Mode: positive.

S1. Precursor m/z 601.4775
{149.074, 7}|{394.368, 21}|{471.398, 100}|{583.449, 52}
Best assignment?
Formula candidates: C33H65N2O7+ (87% of fragment height). Eluted at 5.8 min.

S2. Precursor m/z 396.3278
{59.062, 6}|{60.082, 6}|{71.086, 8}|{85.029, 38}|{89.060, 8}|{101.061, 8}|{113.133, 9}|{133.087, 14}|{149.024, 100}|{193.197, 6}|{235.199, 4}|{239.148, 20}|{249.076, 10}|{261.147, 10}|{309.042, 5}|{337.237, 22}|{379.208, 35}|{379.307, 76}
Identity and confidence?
C20H46NO6+; most likely C20H42O6 as [M+NH4]+. No structure assigned. Eluted at 1.2 min.

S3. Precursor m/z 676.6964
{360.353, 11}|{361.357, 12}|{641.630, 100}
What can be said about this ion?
Likely inorganic or metal-containing ion. Estimated probability 0.80. Eluted at 9.3 min.

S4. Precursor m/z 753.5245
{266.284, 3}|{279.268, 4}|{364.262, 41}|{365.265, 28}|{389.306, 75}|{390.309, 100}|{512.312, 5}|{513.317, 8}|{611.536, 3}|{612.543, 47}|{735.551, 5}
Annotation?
Formula candidates: C44H74NaO8+ (86% of fragment height). Eluted at 7.2 min.

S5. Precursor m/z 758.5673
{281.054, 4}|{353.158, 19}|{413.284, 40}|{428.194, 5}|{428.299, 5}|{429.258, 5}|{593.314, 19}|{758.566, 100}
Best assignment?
Tentative composition C42H81NO8P+. Eluted at 2.8 min.

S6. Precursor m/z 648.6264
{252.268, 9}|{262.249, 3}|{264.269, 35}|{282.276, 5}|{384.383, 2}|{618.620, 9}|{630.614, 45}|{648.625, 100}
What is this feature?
The ion is C42H82NO3+. Likely class: Sphingolipids. Estimated probability 1.00. Eluted at 10.0 min.
Assigned peaks: 252.268 C17H34N+ | 264.269 C18H34N+ | 384.383 C24H50NO2+ | 618.620 C41H80NO2+ | 648.625 precursor

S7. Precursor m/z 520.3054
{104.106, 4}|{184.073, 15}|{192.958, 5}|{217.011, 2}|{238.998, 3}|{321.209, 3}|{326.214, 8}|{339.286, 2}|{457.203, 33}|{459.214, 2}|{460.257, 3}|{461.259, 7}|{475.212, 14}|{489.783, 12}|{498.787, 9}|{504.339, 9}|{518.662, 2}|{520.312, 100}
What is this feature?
Low-mass fragments fit 104.106 C5H14NO+. Eluted at 1.9 min.

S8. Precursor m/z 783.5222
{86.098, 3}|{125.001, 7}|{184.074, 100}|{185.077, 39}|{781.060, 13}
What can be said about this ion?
Likely the lipid PC 34:6;O (C42H72NO9P, [M+NH4]+). Estimated probability 0.74. Eluted at 6.4 min.
Assigned peaks: 125.001 C2H6O4P+ | 184.074 C5H15NO4P+

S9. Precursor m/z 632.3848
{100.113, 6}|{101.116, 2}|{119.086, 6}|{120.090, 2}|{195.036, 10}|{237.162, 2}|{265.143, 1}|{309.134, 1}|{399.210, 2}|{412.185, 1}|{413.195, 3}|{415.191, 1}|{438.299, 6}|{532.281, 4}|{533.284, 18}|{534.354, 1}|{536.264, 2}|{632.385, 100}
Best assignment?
Low-mass fragments fit 119.086 C9H11+, 100.113 C6H14N+. Eluted at 2.1 min.

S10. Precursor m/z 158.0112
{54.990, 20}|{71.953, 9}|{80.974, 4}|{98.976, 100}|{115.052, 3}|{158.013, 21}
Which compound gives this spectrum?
Likely inorganic or metal-containing ion. Estimated probability 0.80. Eluted at 5.3 min.

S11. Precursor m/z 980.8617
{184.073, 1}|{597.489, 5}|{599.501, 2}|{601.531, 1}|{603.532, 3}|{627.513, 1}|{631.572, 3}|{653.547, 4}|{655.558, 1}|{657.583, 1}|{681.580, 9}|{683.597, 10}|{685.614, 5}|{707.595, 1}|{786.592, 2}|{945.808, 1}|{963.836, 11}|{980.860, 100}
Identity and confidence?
The ion is C63H114NO6+. This scan alone may not settle the call. Estimated probability 0.95. Eluted at 10.8 min.
Assigned peaks: 597.489 C39H65O4+ | 599.501 C39H67O4+ | 603.532 C39H71O4+ | 657.583 C43H77O4+ | 681.580 C45H77O4+ | 683.597 C45H79O4+ | 685.614 C45H81O4+ | 707.595 C47H79O4+ | 963.836 C63H111O6+ | 980.860 precursor

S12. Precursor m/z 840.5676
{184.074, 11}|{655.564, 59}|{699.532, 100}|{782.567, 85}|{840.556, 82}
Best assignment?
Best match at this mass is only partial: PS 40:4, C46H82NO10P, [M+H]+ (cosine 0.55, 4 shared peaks). Eluted at 6.4 min.

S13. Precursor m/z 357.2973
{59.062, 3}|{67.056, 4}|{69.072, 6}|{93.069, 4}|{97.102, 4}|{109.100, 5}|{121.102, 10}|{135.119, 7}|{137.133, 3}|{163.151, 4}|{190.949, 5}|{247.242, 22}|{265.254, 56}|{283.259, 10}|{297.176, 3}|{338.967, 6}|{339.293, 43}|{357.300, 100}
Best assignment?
C21H41O4+; most likely C21H40O4 as [M+H]+. No structure assigned. Likely class: Glycerolipids. This scan alone may not settle the call. Estimated probability 0.90. Eluted at 1.4 min.
Assigned peaks: 93.069 C7H9+ | 97.102 C7H13+ | 121.102 C9H13+ | 137.133 C10H17+ | 247.242 C18H31+ | 265.254 C18H33O+ | 357.300 precursor

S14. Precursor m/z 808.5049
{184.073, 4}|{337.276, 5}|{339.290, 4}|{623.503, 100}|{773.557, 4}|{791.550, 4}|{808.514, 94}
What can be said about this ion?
The ion is C44H75NO10P+. Eluted at 5.0 min.

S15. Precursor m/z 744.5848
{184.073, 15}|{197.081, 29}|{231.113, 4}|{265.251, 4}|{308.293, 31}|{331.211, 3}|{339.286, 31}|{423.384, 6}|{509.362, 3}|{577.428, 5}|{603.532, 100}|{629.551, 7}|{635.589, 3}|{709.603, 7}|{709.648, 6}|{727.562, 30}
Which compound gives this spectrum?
Mass differences fit NH3 to 727.562. Formula candidates: C42H79N3NaO6+ (93% of fragment height). Eluted at 9.0 min.

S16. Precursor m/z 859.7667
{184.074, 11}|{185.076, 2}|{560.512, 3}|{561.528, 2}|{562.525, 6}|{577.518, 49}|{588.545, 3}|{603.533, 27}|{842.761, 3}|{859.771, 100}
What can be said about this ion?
Tentative composition C55H103O6+. This scan alone may not settle the call. Estimated probability 0.71. Eluted at 10.7 min.
Assigned peaks: 184.074 C9H12O4+• | 561.528 C37H69O3+ | 577.518 C37H69O4+ | 603.533 C39H71O4+ | 859.771 precursor

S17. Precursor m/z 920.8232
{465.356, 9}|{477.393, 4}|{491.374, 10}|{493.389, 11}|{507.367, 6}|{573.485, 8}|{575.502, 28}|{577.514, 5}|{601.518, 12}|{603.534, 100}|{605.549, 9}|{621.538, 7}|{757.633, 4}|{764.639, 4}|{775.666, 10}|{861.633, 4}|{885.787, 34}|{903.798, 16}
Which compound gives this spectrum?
Tentative composition C57H110NO7+. Eluted at 9.7 min.
Assigned peaks: 465.356 C28H49O5+ | 477.393 C30H53O4+ | 491.374 C30H51O5+ | 493.389 C30H53O5+ | 575.502 C37H67O4+ | 603.534 C39H71O4+ | 605.549 C39H73O4+ | 764.639 C46H86NO7+ | 775.666 C48H89NO6+• | 885.787 C57H105O6+ | 903.798 C57H107O7+

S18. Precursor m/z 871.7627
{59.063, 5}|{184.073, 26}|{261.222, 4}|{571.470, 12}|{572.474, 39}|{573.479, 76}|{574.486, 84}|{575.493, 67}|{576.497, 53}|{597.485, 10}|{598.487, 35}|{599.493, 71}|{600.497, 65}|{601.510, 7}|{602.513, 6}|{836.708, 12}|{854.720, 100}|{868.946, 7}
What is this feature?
Tentative composition C55H100NO6+. What was isolated is the M+1 isotope of that ion. Estimated probability 0.67. Eluted at 9.8 min.

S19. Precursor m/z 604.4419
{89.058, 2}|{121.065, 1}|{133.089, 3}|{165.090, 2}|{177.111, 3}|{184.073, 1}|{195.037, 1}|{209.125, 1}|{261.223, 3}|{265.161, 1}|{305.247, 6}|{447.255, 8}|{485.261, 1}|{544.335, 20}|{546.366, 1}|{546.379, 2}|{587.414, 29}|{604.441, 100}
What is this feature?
C32H62NO9+; most likely C32H58O9 as [M+NH4]+. No structure assigned. This scan alone may not settle the call. Estimated probability 0.86. Eluted at 1.7 min.
Chance of each structure for C32H58O9 [M+NH4]+: 0.11 CCCCCCCCCCc1ccc(OCCOCCOCCOCCOCCOCCOCCOCCO)cc1 (in silico) | 0.89 other
Assigned peaks: 121.065 C8H9O+ | 165.090 C10H13O2+ | 261.223 C18H29O+ | 265.161 C19H21O+ | 305.247 C20H33O2+ | 546.366 C28H52NO9+ | 587.414 C32H59O9+ | 604.441 precursor

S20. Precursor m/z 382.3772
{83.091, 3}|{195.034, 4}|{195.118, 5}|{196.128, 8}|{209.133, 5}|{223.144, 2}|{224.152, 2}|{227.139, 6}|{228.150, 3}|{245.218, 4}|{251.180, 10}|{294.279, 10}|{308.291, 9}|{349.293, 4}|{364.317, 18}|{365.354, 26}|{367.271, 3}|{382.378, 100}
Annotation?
Mass differences fit NH3 to 365.354. Eluted at 5.3 min.

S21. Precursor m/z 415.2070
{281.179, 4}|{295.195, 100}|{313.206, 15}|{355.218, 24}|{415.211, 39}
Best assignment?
Tentative composition C22H32NaO6+. This ion alone may not settle the call. Much of the strong signal is not assigned to this ion. Eluted at 2.3 min.

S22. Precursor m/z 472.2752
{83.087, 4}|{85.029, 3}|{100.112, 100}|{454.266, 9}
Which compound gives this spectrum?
Formula candidates: C20H42NO11+ (86% of fragment height); C24H42NO6S+ (95% of fragment height). Under C20H42NO11+: fragment formulas: 454.266 C20H40NO10+, 100.112 C6H14N+. Eluted at 1.5 min.

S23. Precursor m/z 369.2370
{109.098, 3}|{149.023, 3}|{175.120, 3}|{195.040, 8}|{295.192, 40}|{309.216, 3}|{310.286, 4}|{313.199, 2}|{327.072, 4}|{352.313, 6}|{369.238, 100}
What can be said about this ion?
Formula candidates: C19H33N2O5+ (59% of fragment height). Eluted at 2.8 min.

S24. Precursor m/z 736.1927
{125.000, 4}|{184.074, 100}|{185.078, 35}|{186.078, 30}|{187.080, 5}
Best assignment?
No annotation. Eluted at 6.3 min.

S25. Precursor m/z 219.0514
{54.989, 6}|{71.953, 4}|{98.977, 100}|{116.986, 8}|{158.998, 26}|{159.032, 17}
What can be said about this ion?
Likely metal adduct ion. Estimated probability 0.60. Eluted at 5.2 min.

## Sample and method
Organism or sample type: Mus musculus
Genotype: db/+ heterozygote
Strain: BKS (C57BLKS/J)
Method: QTOF positive mode
Material: sciatic nerve
Time: 36 weeks of age
Treatment: control diet
Dataset: Metabolomics Workbench ST000780 - GNPS - High fat diet and sciatic nerves functions
Tags: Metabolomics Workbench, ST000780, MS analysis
